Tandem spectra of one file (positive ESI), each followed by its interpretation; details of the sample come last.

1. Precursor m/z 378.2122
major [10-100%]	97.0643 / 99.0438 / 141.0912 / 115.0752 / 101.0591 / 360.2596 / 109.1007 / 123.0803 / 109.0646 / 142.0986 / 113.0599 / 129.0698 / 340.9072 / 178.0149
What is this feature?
Ion formula probably C17H32NO8+. A better scan would help confirm this. Confidence 0.75. It comes off at 22.8 min.
Peak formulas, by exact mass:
  m/z 97.0643 C6H9O+
  m/z 99.0438 C5H7O2+
  m/z 101.0591 C5H9O2+
  m/z 109.0646 C7H9O+
  m/z 109.1007 C8H13+
  m/z 113.0599 C6H9O2+
  m/z 115.0752 C6H11O2+
  m/z 123.0803 C8H11O+
  m/z 129.0698 C10H9+
  m/z 141.0912 C8H13O2+

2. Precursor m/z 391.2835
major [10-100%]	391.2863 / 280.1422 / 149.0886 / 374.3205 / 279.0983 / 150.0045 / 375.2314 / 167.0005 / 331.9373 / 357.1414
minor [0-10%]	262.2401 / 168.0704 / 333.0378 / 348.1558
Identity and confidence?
Ion formula probably C24H39O4+. A better scan would help confirm this. Some main peaks are unassigned, so the spectrum may be mixed. It comes off at 23.7 min.

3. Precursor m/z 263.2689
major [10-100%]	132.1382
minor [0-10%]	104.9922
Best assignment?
Ion formula probably C14H35N2O2+. Confidence 0.74. It comes off at 23.2 min.
Peak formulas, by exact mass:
  m/z 132.1382 C7H18NO+ (C7H17NO lost)

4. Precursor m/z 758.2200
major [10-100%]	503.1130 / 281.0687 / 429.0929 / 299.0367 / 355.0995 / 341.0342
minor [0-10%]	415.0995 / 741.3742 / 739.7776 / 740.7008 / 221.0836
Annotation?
Reads as siloxane background ion. A better scan would help confirm this. Confidence 0.93. It comes off at 22.8 min.

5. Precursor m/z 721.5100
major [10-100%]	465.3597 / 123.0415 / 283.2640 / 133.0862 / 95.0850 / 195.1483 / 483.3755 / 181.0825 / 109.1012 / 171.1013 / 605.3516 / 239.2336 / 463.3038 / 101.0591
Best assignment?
Tentatively the lipid PS O-31:2 (C37H70NO9P, [M+NH4]+). Confidence 0.58. It comes off at 22.9 min.
Peak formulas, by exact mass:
  m/z 95.0850 C7H11+
  m/z 101.0591 C5H9O2+
  m/z 109.1012 C8H13+
  m/z 171.1013 C9H15O3+
  m/z 181.0825 C5H13N2O5+
  m/z 195.1483 C11H19N2O+
  m/z 283.2640 C18H35O2+
  m/z 465.3597 C28H49O5+
  m/z 483.3755 C27H51N2O5+

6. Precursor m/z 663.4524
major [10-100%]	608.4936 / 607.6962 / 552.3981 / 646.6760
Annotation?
Composition C42H64O4P+; not identified further. A better scan would help confirm this. Some main peaks are unassigned, so the spectrum may be mixed. It comes off at 23.4 min.

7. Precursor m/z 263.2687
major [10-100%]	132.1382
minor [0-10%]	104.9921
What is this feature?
Ion formula probably C14H35N2O2+. Confidence 0.74. It comes off at 22.8 min.
Peak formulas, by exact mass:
  m/z 132.1382 C7H18NO+ (C7H17NO lost)

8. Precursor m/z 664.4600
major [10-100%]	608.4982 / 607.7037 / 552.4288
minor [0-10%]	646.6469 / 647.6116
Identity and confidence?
Ion formula probably C42H64O4P+. The selected precursor is its M+1 isotope peak. It comes off at 23.2 min.

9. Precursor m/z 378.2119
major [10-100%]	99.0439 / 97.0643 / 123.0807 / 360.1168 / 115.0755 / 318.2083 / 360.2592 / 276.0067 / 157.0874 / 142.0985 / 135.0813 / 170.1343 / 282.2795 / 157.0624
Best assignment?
Fragments with one fitting formula: 135.0813 C9H11O+. Formula candidates: C17H32NO8+ (53% of fragment height). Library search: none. It comes off at 24.0 min.

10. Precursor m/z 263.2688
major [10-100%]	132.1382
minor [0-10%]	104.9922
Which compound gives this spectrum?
Ion formula probably C14H35N2O2+. Confidence 0.74. It comes off at 23.5 min.
Peak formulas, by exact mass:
  m/z 132.1382 C7H18NO+ (C7H17NO lost)

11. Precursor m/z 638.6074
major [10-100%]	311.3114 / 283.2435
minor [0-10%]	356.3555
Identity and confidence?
Composition C40H80NO4+; not identified further. A better scan would help confirm this. It comes off at 23.8 min.

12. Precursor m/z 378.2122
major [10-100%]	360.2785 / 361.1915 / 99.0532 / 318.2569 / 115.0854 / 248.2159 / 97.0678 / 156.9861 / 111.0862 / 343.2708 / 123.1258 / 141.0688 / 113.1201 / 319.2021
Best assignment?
Ion formula probably C17H32NO8+. A better scan would help confirm this. It comes off at 22.8 min.

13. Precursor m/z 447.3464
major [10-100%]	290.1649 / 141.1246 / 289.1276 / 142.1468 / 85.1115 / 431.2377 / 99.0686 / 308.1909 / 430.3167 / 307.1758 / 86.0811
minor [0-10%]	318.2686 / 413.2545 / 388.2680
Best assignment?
Ion formula probably C28H47O4+. A better scan would help confirm this. Some main peaks are unassigned, so the spectrum may be mixed. It comes off at 23.5 min.

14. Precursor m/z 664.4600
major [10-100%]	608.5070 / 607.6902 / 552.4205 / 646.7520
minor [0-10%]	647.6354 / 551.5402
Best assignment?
Ion formula probably C42H64O4P+. The selected precursor is its M+1 isotope peak. It comes off at 23.6 min.

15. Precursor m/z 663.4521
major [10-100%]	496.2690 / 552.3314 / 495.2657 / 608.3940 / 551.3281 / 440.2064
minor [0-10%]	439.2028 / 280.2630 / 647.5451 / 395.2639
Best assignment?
[M+H]+ of C42H63O4P, probably Tris(2,4-di-tert-butylphenyl)phosphate, CC(C)(C)c1ccc(OP(=O)(Oc2ccc(C(C)(C)C)cc2C(C)(C)C)Oc2ccc(C(C)(C)C)cc2C(C)(C)C)c(C(C)(C)C)c1. Class: Organic phosphoric acids and derivatives. Confidence 0.82. It comes off at 23.7 min.
Peak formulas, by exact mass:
  m/z 439.2028 C26H32O4P+
  m/z 495.2657 C30H40O4P+ (C12H24 lost)
  m/z 551.3281 C34H48O4P+ (C8H16 lost)
  m/z 552.3314 C34H49O4P+•
  m/z 608.3940 C38H57O4P+•
Ranked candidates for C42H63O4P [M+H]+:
  Tris(2,4-di-tert-butylphenyl)phosphate, CC(C)(C)c1ccc(OP(=O)(Oc2ccc(C(C)(C)C)cc2C(C)(C)C)Oc2ccc(C(C)(C)C)cc2C(C)(C)C)c(C(C)(C)C)c1, p=0.82
  other, p=0.18

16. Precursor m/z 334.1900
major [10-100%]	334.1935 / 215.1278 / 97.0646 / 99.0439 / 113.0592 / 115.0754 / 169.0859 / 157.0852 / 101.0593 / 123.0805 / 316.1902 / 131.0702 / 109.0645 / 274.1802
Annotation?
No formula scored well. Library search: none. It comes off at 23.2 min.

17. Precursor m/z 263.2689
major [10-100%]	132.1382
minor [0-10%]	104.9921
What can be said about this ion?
Ion formula probably C14H35N2O2+. Confidence 0.74. It comes off at 23.3 min.
Peak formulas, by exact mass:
  m/z 132.1382 C7H18NO+ (C7H17NO lost)

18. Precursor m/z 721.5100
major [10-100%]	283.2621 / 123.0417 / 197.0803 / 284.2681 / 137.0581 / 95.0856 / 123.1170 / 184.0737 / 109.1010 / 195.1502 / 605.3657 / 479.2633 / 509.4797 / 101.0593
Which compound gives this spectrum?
Tentatively the lipid PS O-31:2 (C37H70NO9P, [M+NH4]+). Confidence 0.58. It comes off at 23.4 min.
Peak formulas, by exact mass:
  m/z 95.0856 C7H11+
  m/z 101.0593 C5H9O2+
  m/z 109.1010 C8H13+
  m/z 123.1170 C9H15+
  m/z 184.0737 C5H15NO4P+
  m/z 197.0803 C10H13O4+
  m/z 283.2621 C18H35O2+
  m/z 605.3657 C30H56NO9P+•

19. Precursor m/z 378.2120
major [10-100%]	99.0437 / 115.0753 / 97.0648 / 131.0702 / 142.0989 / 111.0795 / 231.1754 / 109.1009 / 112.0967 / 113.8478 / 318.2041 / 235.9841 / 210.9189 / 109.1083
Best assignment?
Fragments with one fitting formula: 109.1009 C8H13+. Formula candidates: C17H32NO8+ (67% of fragment height). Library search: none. It comes off at 23.5 min.

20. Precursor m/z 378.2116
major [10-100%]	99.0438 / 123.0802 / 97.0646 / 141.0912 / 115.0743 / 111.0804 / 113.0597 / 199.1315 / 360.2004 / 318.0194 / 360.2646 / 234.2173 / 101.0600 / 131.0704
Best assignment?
Ion formula probably C17H32NO8+. Confidence 0.58. It comes off at 23.8 min.
Peak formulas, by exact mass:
  m/z 97.0646 C6H9O+
  m/z 99.0438 C5H7O2+
  m/z 101.0600 C5H9O2+
  m/z 111.0804 C7H11O+
  m/z 113.0597 C6H9O2+
  m/z 115.0743 C6H11O2+
  m/z 123.0802 C8H11O+
  m/z 131.0704 C6H11O3+
  m/z 141.0912 C8H13O2+
  m/z 199.1315 C11H19O3+ (C6H13NO5 lost)
  m/z 360.2004 C17H30NO7+ (H2O lost)

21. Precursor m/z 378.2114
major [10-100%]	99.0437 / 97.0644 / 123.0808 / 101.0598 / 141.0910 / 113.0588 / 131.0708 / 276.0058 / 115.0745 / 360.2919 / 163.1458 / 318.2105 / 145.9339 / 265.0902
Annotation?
Formula candidates: C17H32NO8+ (66% of fragment height). If right, neutral C17H28O8, [M+NH4]+. If C17H32NO8+: peaks explained: 265.0902 C10H17O8+, 141.0910 C8H13O2+, 131.0708 C6H11O3+, 123.0808 C8H11O+, 115.0745 C6H11O2+, 113.0588 C6H9O2+, 101.0598 C5H9O2+, 99.0437 C5H7O2+, 97.0644 C6H9O+. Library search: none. It comes off at 23.6 min.

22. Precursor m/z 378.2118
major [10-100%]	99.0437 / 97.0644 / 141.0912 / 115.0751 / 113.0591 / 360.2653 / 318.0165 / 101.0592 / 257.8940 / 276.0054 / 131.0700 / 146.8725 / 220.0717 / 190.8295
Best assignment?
Ion formula probably C17H32NO8+. Confidence 0.61. It comes off at 23.3 min.
Peak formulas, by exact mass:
  m/z 97.0644 C6H9O+
  m/z 99.0437 C5H7O2+
  m/z 101.0592 C5H9O2+
  m/z 113.0591 C6H9O2+
  m/z 115.0751 C6H11O2+
  m/z 131.0700 C6H11O3+
  m/z 141.0912 C8H13O2+

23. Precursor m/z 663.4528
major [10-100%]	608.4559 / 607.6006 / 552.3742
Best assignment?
Composition C42H64O4P+; not identified further. A better scan would help confirm this. Some main peaks are unassigned, so the spectrum may be mixed. It comes off at 22.9 min.

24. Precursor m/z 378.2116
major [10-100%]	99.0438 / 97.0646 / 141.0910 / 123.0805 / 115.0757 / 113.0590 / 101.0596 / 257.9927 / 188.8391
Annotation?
Ion formula probably C17H32NO8+. The call may need more than this one scan. Confidence 0.60. It comes off at 23.0 min.
Peak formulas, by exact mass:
  m/z 97.0646 C6H9O+
  m/z 99.0438 C5H7O2+
  m/z 101.0596 C5H9O2+
  m/z 113.0590 C6H9O2+
  m/z 115.0757 C6H11O2+
  m/z 123.0805 C8H11O+
  m/z 141.0910 C8H13O2+

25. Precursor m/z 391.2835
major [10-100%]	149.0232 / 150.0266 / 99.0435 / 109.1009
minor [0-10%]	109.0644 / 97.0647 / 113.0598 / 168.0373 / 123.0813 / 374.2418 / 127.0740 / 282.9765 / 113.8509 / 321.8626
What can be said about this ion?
Likely formula C24H38O4 ([M+H]+, ion C24H39O4+). Class: Benzene and substituted derivatives. Confidence 0.83. It comes off at 24.0 min.
Peak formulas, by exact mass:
  m/z 97.0647 C6H9O+
  m/z 99.0435 C5H7O2+
  m/z 109.0644 C7H9O+
  m/z 109.1009 C8H13+
  m/z 113.0598 C6H9O2+
  m/z 123.0813 C8H11O+
  m/z 149.0232 C8H5O3+

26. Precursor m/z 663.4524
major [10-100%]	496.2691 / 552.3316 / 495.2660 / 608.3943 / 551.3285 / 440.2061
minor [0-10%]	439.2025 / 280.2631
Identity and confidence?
[M+H]+ of C42H63O4P, probably Tris(2,4-di-tert-butylphenyl)phosphate, CC(C)(C)c1ccc(OP(=O)(Oc2ccc(C(C)(C)C)cc2C(C)(C)C)Oc2ccc(C(C)(C)C)cc2C(C)(C)C)c(C(C)(C)C)c1. Class: Organic phosphoric acids and derivatives. Confidence 0.82. It comes off at 23.4 min.
Peak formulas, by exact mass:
  m/z 439.2025 C26H32O4P+
  m/z 495.2660 C30H40O4P+ (C12H24 lost)
  m/z 551.3285 C34H48O4P+ (C8H16 lost)
  m/z 552.3316 C34H49O4P+•
  m/z 608.3943 C38H57O4P+•
Ranked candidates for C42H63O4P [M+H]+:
  Tris(2,4-di-tert-butylphenyl)phosphate, CC(C)(C)c1ccc(OP(=O)(Oc2ccc(C(C)(C)C)cc2C(C)(C)C)Oc2ccc(C(C)(C)C)cc2C(C)(C)C)c(C(C)(C)C)c1, p=0.82
  other, p=0.18

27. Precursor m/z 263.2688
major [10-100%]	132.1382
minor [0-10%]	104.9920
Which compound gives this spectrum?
Ion formula probably C14H35N2O2+. Confidence 0.74. It comes off at 24.0 min.
Peak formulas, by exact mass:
  m/z 132.1382 C7H18NO+ (C7H17NO lost)

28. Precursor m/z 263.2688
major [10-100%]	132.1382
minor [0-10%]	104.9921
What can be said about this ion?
Ion formula probably C14H35N2O2+. Confidence 0.74. It comes off at 23.7 min.
Peak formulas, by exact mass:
  m/z 132.1382 C7H18NO+ (C7H17NO lost)

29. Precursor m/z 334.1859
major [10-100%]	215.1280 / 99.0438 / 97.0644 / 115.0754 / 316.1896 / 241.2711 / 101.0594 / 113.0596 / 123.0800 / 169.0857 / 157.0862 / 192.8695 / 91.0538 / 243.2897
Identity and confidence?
Formula candidates: C15H28NO7+ (69% of fragment height). If C15H28NO7+: main product ions: 215.1280 C11H19O4+, 169.0857 C9H13O3+, 157.0862 C8H13O3+, 123.0800 C8H11O+, 115.0754 C6H11O2+, 113.0596 C6H9O2+, 101.0594 C5H9O2+, 99.0438 C5H7O2+, 97.0644 C6H9O+, 91.0538 C7H7+. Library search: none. It comes off at 22.9 min.

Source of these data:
Instrument: LTQ Velos ETD
Run type: blank
Method: LC-MS/MS lipidomics, positive mode
Data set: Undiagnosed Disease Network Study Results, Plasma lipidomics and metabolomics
